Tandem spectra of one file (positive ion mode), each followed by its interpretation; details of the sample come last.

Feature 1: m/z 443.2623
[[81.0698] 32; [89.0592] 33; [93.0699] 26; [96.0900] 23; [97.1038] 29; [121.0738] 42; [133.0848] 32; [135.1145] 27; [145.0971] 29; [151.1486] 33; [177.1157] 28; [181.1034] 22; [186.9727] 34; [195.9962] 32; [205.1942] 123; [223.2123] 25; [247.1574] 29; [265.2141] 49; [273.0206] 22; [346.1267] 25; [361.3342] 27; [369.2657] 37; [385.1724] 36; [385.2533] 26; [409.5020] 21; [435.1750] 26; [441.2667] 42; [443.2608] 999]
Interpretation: Ion formula probably C23H39O8+. A better scan would help confirm this. It comes off at 373 s.

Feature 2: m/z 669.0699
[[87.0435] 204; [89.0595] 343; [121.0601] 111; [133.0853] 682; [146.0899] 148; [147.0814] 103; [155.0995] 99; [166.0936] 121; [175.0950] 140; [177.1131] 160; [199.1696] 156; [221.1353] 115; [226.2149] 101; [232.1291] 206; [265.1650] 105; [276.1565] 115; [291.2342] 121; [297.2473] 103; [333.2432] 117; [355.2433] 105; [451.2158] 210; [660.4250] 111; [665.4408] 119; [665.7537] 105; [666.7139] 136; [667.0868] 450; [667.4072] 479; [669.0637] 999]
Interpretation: Small ions: 89.0595 C4H9O2+, 87.0435 C4H7O2+. Commonly read as 89.0595 (polyethylene glycol unit), though other structures fit. Formula: undetermined. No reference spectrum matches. It comes off at 371 s.

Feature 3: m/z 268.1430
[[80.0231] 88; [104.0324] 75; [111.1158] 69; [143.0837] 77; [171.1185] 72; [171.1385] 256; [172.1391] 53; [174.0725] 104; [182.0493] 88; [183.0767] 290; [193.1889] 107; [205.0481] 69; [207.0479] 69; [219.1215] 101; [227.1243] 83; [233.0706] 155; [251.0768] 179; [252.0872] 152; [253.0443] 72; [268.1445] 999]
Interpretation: Formula: undetermined. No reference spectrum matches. It comes off at 303 s.

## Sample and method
Source: Homo sapiens
Acquired on: maXis
Study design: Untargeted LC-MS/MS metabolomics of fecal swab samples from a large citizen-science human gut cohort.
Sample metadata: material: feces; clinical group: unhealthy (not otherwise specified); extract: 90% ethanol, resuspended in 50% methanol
Data set: AmericanGut3K dataset
Keywords: Fecal
